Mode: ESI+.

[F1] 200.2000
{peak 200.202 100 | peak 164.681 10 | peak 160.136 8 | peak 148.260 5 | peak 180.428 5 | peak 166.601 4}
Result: Ion formula probably C12H26NO+. A better scan would help confirm this. Observed at 336 s.

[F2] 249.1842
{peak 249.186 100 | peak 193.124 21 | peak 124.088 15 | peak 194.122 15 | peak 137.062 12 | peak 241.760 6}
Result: Ion formula probably C16H25O2+. A better scan would help confirm this. Observed at 356 s.

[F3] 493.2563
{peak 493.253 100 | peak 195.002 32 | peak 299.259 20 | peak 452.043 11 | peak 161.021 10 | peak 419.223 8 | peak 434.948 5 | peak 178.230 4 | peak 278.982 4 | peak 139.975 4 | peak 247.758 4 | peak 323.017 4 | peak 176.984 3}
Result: A weak lead: LPG 15:0, C21H43O9P, [M+Na]+. A better scan would help confirm this. (p = 0.51). Observed at 336 s.
Peak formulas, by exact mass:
493.253 C21H43NaO9P+ (precursor)
299.259 C18H35O3+

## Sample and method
Organism or sample type: Staphylococcus aureus
Instrument: maXis
Run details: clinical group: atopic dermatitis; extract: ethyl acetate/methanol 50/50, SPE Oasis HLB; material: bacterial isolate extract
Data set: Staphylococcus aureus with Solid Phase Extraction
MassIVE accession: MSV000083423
